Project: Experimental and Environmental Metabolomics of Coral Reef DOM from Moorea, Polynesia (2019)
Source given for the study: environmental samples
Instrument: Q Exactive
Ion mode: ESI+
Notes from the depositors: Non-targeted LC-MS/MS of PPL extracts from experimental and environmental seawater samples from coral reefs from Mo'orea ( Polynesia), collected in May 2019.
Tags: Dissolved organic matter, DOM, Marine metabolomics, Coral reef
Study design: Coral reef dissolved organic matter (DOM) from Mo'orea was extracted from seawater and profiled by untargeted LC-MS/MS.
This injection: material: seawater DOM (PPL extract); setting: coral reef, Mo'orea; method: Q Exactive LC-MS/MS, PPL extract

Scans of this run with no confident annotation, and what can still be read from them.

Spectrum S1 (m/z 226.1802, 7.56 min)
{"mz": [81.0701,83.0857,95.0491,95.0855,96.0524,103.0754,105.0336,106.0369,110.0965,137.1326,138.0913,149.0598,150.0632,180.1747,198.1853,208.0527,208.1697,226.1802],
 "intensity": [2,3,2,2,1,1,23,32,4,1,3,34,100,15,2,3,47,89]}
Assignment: The ion is C13H24NO2+. A better scan would help confirm this.

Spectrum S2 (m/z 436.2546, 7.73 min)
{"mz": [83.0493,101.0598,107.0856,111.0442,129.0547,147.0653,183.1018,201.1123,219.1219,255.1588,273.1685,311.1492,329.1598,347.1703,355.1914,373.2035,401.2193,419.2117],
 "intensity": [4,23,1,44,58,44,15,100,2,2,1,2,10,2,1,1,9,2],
 "annotation": ["C5H7O+","C5H9O2+","","C6H7O2+","C6H9O3+","C6H11O4+","C10H15O3+","C10H17O4+","","","","","","","","","",""]}
Assignment: [M+NH4]+ of C20H34O9; best candidate, uncertain: (AA-BD)2 linear, O=C(O)CCCCC(=O)OCCCCOC(=O)CCCCC(=O)OCCCCO. Estimated probability 0.63.
Possible structures for C20H34O9 [M+NH4]+ (probability): (AA-BD)2 linear, O=C(O)CCCCC(=O)OCCCCOC(=O)CCCCC(=O)OCCCCO, p=63% | something else, p=37%

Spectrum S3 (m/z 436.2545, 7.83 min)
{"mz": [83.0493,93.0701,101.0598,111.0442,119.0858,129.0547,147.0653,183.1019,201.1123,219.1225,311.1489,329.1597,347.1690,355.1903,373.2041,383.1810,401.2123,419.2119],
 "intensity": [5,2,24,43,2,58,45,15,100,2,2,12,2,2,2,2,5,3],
 "annotation": ["C5H7O+","","C5H9O2+","C6H7O2+","","C6H9O3+","C6H11O4+","C10H15O3+","C10H17O4+","","","","","","","","",""]}
Assignment: [M+NH4]+ of C20H34O9; best candidate, uncertain: (AA-BD)2 linear, O=C(O)CCCCC(=O)OCCCCOC(=O)CCCCC(=O)OCCCCO. Class: Hydroxy acids and derivatives. Estimated probability 0.62.
Possible structures for C20H34O9 [M+NH4]+ (probability): (AA-BD)2 linear, O=C(O)CCCCC(=O)OCCCCOC(=O)CCCCC(=O)OCCCCO, p=62% | something else, p=38%

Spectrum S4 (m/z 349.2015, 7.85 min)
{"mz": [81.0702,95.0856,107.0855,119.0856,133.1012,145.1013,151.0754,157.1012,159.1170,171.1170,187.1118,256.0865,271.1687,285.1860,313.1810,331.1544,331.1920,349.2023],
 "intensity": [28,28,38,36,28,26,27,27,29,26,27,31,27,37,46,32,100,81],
 "annotation": ["C6H9+","C7H11+","C8H11+","C9H11+","C10H13+","C11H13+","C9H11O2+ (loss of C11H18O3)","C12H13+ (loss of C8H16O5)","C12H15+ (loss of C8H14O5)","C13H15+ (loss of C7H14O5)","C13H15O+ (loss of C7H14O4)","","C18H23O2+ (loss of C2H6O3)","C19H25O2+ (loss of CH2O2 + H2O)","C20H25O3+ (loss of 2 H2O)","","","C20H29O5+ (precursor)"]}
Assignment: Ion C20H29O5+, likely [M+H]+ of C20H28O5; structure open. Estimated probability 0.88.

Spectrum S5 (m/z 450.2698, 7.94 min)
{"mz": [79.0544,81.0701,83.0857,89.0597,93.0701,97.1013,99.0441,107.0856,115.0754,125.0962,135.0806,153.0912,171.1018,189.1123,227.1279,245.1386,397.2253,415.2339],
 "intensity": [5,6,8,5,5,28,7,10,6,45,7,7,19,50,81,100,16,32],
 "annotation": ["C6H7+","C6H9+","C6H11+","C4H9O2+","C7H9+","C7H13+","C5H7O2+","C8H11+","C6H11O2+","C8H13O+","C9H11O+","C9H13O2+","C9H15O3+","C9H17O4+","C12H19O4+","C12H21O5+","","C21H35O8+ (loss of H2O + NH3)"]}
Assignment: Ion formula probably C21H40NO9+.

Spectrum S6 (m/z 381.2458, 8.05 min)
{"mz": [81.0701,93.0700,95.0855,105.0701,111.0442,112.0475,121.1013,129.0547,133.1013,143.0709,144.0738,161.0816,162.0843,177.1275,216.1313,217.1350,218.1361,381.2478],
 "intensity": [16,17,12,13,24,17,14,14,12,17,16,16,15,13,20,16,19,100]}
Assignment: Fragments with one fitting formula: 133.1013 C10H13+, 129.0547 C6H9O3+, 121.1013 C9H13+, 111.0442 C6H7O2+, 105.0701 C8H9+, 95.0855 C7H11+, 93.0700 C7H9+, 81.0701 C6H9+. No confident formula. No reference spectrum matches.

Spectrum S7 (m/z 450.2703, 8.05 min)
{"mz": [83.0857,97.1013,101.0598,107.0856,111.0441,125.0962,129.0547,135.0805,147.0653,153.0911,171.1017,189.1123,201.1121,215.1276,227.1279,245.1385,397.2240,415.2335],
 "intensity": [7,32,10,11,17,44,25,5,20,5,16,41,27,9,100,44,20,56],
 "annotation": ["C6H11+","C7H13+","C5H9O2+","C8H11+","C6H7O2+","C8H13O+","C6H9O3+","C9H11O+","C6H11O4+","C9H13O2+","C9H15O3+","C9H17O4+","C10H17O4+","C11H19O4+","C12H19O4+","C12H21O5+","","C21H35O8+ (loss of H2O + NH3)"]}
Assignment: Ion formula probably C21H40NO9+.

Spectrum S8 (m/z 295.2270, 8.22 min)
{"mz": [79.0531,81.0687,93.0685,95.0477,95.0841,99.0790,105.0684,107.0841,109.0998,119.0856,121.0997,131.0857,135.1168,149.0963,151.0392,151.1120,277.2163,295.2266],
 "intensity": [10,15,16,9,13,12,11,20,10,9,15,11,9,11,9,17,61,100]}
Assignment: The ion is C18H31O3+. A better scan would help confirm this.

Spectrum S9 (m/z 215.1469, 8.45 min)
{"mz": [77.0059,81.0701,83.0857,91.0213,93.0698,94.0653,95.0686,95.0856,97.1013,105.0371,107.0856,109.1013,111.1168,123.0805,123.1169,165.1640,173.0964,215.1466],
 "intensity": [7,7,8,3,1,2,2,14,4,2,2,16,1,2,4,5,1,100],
 "annotation": ["C2H5OS+ (loss of C10H18)","C6H9+ (loss of C6H14OS)","C6H11+ (loss of C6H12OS)","C3H7OS+ (loss of C9H16)","C7H9+ (loss of C5H14OS)","","","C7H11+ (loss of C5H12OS)","C7H13+ (loss of C5H10OS)","C4H9OS+ (loss of C8H14)","C8H11+ (loss of C4H12OS)","C8H13+ (loss of C4H10OS)","C8H15+ (loss of C4H8OS)","C8H11O+ (loss of C4H12S)","C9H15+ (loss of C3H8OS)","C12H21+ (loss of H2OS)","","C12H23OS+ (precursor)"]}
Assignment: Ion formula probably C12H23OS+. Estimated probability 0.64.

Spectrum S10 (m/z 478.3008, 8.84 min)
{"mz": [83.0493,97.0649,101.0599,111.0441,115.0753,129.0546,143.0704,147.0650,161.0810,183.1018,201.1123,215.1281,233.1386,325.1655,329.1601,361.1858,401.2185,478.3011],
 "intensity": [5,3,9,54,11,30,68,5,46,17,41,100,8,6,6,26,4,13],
 "annotation": ["C5H7O+","","C5H9O2+","C6H7O2+","C6H11O2+","C6H9O3+","C7H11O3+","C6H11O4+","C7H13O4+","C10H15O3+","C10H17O4+","C11H19O4+","C11H21O5+","","","C17H29O8+ (loss of C6H15NO)","","C23H44NO9+ (precursor)"]}
Assignment: Ion C23H44NO9+, likely [M+NH4]+ of C23H40O9; structure open. Estimated probability 0.89.

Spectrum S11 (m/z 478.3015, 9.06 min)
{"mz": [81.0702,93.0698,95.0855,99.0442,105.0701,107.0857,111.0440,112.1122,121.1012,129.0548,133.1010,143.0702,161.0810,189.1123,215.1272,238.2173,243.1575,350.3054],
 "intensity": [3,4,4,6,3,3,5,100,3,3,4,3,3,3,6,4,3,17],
 "annotation": ["","C7H9+","C7H11+","C5H7O2+","","","C6H7O2+","","","","C10H13+","","","","C11H19O4+","","",""]}
Assignment: Ion formula probably C23H44NO9+. Estimated probability 0.90.

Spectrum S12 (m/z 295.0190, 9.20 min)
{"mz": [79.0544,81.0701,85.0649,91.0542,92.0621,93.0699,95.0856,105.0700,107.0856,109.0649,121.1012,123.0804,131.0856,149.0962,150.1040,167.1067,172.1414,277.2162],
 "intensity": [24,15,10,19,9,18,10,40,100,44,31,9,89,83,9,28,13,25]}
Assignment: Fragments with one fitting formula: 93.0699 C7H9+, 91.0542 C7H7+, 85.0649 C5H9O+, 81.0701 C6H9+, 79.0544 C6H7+. No confident formula. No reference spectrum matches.

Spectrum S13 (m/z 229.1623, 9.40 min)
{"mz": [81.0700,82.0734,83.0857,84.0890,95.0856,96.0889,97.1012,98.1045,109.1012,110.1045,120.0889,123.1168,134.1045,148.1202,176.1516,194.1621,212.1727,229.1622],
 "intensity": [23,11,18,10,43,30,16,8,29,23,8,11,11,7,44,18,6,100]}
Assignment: Ion formula probably C13H25OS+.

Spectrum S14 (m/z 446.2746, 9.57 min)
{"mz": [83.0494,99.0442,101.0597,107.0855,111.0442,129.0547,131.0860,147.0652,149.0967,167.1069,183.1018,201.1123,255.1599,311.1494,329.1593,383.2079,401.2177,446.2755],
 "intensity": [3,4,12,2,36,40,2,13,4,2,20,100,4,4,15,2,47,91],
 "annotation": ["","C5H7O2+","C5H9O2+","","C6H7O2+","C6H9O3+","","C6H11O4+","","","C10H15O3+","C10H17O4+","C14H23O4+ (loss of C8H17NO4)","","C16H25O7+ (loss of C6H15NO)","","C20H33O8+ (loss of C2H7N)","C22H40NO8+ (precursor)"]}
Assignment: Ion formula probably C22H40NO8+. Estimated probability 0.72.

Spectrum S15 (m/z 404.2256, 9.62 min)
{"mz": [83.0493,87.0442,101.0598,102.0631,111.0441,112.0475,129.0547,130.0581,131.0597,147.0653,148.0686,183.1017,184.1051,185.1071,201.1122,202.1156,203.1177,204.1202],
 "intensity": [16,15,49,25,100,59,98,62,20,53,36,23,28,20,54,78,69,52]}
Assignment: Fragments with one fitting formula: 147.0653 C6H11O4+, 129.0547 C6H9O3+, 111.0441 C6H7O2+, 101.0598 C5H9O2+, 87.0442 C4H7O2+, 83.0493 C5H7O+. No confident formula. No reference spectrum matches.
